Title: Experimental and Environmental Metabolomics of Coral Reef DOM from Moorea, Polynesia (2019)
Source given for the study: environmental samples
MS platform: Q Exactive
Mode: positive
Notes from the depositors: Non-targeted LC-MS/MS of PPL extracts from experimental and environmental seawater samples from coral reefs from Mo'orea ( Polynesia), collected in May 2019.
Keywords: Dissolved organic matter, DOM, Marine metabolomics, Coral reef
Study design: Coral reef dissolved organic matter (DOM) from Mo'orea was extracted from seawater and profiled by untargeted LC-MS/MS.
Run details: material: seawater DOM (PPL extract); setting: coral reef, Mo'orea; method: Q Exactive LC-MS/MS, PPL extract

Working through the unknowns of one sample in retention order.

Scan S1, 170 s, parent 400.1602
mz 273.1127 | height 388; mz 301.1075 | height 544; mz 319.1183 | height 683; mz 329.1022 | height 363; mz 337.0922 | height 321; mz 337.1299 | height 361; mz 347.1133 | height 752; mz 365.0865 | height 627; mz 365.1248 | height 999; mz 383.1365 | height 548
C18H26NO9+; most likely C18H22O9 as [M+NH4]+. No structure assigned.
Peaks:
- m/z 347.1133 C18H19O7+ (2 H2O + NH3 lost)
- m/z 337.0922 C16H17O8+ (C2H9NO lost)
- m/z 329.1022 C18H17O6+ (H9NO3 lost)
- m/z 319.1183 C17H19O6+ (CH7NO3 lost)
- m/z 301.1075 C17H17O5+ (CH9NO4 lost)
- m/z 273.1127 C16H17O4+

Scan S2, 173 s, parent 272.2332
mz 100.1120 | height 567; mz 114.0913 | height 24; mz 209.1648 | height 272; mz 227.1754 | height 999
Best ion formula, uncertain: C14H30N3O2+. A better scan would help confirm this.
Peaks:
- m/z 227.1754 C12H23N2O2+ (C2H7N lost)
- m/z 209.1648 C12H21N2O+ (C2H9NO lost)
- m/z 100.1120 C6H14N+

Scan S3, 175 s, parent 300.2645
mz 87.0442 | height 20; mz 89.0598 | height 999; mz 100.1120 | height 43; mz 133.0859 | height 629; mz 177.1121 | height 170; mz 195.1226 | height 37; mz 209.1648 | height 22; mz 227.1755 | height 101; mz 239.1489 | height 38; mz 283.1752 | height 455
Low-mass fragments fit 89.0598 C4H9O2+. Possible markers: 89.0598 (polyethylene glycol unit).

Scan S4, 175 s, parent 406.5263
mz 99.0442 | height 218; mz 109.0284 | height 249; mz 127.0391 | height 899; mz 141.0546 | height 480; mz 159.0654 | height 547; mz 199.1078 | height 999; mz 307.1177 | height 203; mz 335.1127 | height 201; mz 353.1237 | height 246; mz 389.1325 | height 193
Low-mass fragments fit 159.0654 C7H11O4+, 141.0546 C7H9O3+, 127.0391 C6H7O3+, 109.0284 C6H5O2+, 99.0442 C5H7O2+.

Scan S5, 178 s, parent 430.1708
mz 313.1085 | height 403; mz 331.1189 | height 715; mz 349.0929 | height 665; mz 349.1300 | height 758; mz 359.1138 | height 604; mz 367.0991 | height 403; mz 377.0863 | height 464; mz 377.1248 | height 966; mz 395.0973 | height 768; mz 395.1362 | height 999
C19H28NO10+; most likely C19H24O10 as [M+NH4]+. No structure assigned.

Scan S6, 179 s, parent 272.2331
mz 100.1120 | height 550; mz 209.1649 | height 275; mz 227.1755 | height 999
Best ion formula, uncertain: C14H30N3O2+. A better scan would help confirm this.
Peaks:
- m/z 227.1755 C12H23N2O2+ (C2H7N lost)
- m/z 209.1649 C12H21N2O+ (C2H9NO lost)
- m/z 100.1120 C6H14N+

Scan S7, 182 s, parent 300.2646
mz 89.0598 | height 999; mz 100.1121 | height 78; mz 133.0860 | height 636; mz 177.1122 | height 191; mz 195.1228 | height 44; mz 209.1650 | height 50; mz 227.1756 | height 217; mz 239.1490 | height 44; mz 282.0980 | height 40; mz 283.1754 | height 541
Low-mass fragments fit 100.1121 C6H14N+, 89.0598 C4H9O2+. Possible markers: 89.0598 (polyethylene glycol unit).

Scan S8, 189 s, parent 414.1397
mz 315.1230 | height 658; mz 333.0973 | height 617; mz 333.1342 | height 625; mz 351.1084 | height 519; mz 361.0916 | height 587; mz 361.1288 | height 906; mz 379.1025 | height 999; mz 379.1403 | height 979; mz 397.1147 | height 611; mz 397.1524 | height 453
C18H24NO10+; most likely C18H20O10 as [M+NH4]+. No structure assigned.
Peaks:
- m/z 379.1025 C18H19O9+ (H2O + NH3 lost)
- m/z 361.0916 C18H17O8+ (2 H2O + NH3 lost)
- m/z 351.1084 C17H19O8+ (CH5NO2 lost)
- m/z 333.0973 C17H17O7+ (CH7NO3 lost)

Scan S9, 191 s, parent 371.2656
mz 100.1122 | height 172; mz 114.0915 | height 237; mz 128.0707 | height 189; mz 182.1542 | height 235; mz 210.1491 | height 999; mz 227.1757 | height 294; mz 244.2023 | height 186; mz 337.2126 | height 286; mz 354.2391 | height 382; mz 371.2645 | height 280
Likely N'-[6-[(6-amino-6-oxohexanoyl)amino]hexyl]hexanediamide, NC(=O)CCCCC(=O)NCCCCCCNC(=O)CCCCC(N)=O (C18H34N4O4, [M+H]+).
Chance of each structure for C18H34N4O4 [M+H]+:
- 75% N'-[6-[(6-amino-6-oxohexanoyl)amino]hexyl]hexanediamide, NC(=O)CCCCC(=O)NCCCCCCNC(=O)CCCCC(N)=O
- 25% something else
Peaks:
- m/z 371.2645 precursor
- m/z 354.2391 C18H32N3O4+ (NH3 lost)
- m/z 244.2023 C12H26N3O2+ (piece *NCCCCCCNC(=O)CCCCC(N)=O)
- m/z 227.1757 C12H23N2O2+ (piece *CCCCCCNC(=O)CCCCC(N)=O)
- m/z 210.1491 C12H20NO2+
- m/z 182.1542 C11H20NO+
- m/z 128.0707 C6H10NO2+ (piece *C(=O)CCCCC(N)=O)
- m/z 114.0915 C6H12NO+
- m/z 100.1122 C6H14N+

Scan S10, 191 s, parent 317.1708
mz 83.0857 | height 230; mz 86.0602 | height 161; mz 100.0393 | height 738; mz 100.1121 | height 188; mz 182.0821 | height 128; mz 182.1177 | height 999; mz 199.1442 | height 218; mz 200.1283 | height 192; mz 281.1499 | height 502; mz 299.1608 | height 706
[M+H]+ of C14H24N2O6; best candidate, uncertain: O=C(O)CCC(=O)NCCCCCCNC(=O)CCC(=O)O. Likely class: Carboxylic acids and derivatives.
Chance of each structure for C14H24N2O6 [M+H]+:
- 69% O=C(O)CCC(=O)NCCCCCCNC(=O)CCC(=O)O
- 31% something else
Peaks:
- m/z 299.1608 C14H23N2O5+ (H2O lost)
- m/z 281.1499 C14H21N2O4+ (2 H2O lost)
- m/z 200.1283 C10H18NO3+
- m/z 199.1442 C10H19N2O2+
- m/z 182.1177 C10H16NO2+
- m/z 182.0821 C9H12NO3+
- m/z 100.1121 C6H14N+
- m/z 100.0393 C4H6NO2+
- m/z 86.0602 C4H8NO+
- m/z 83.0857 C6H11+

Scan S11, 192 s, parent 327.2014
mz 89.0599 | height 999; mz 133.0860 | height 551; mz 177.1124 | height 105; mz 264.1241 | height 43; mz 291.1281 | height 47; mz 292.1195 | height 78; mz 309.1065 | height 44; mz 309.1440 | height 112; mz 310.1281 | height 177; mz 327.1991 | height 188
Tentatively heptaethylene glycol, OCCOCCOCCOCCOCCOCCOCCO or a related isomer (C14H30O8, [M+H]+).
Chance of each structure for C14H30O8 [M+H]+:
- 14% heptaethylene glycol, OCCOCCOCCOCCOCCOCCOCCO
- 86% something else
Peaks:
- m/z 327.1991 precursor
- m/z 177.1124 C8H17O4+
- m/z 133.0860 C6H13O3+
- m/z 89.0599 C4H9O2+

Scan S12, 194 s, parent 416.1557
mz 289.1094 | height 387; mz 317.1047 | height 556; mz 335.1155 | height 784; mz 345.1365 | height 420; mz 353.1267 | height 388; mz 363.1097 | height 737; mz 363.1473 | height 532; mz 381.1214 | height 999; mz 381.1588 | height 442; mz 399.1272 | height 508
Composition C18H26NO10+; not identified further. A better scan would help confirm this.

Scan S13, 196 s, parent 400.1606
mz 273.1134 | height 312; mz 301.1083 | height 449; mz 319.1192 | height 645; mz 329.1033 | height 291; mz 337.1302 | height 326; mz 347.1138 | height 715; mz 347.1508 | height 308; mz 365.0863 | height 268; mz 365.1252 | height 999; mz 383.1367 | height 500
C18H26NO9+; most likely C18H22O9 as [M+NH4]+. No structure assigned.

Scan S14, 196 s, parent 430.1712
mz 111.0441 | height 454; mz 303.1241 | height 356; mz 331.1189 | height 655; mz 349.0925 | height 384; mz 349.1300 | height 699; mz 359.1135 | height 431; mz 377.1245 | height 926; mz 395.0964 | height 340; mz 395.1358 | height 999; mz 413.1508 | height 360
C19H28NO10+; most likely C19H24O10 as [M+NH4]+. No structure assigned.
Peaks:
- m/z 377.1245 C19H21O8+ (2 H2O + NH3 lost)
- m/z 359.1135 C19H19O7+ (H9NO3 lost)
- m/z 349.0925 C17H17O8+ (C2H11NO2 lost)
- m/z 331.1189 C18H19O6+ (CH9NO4 lost)
- m/z 111.0441 C6H7O2+

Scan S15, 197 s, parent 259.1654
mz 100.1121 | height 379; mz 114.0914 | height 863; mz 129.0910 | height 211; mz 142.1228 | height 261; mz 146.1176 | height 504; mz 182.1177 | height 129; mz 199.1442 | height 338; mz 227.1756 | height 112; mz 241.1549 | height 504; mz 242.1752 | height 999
C12H23N2O4+; most likely C12H22N2O4 as [M+H]+. No structure assigned.
Peaks:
- m/z 241.1549 C12H21N2O3+ (H2O lost)
- m/z 199.1442 C10H19N2O2+ (C2H4O2 lost)
- m/z 182.1177 C10H16NO2+ (C2H7NO2 lost)
- m/z 146.1176 C7H16NO2+
- m/z 142.1228 C8H16NO+
- m/z 129.0910 C7H13O2+
- m/z 114.0914 C6H12NO+
- m/z 100.1121 C6H14N+
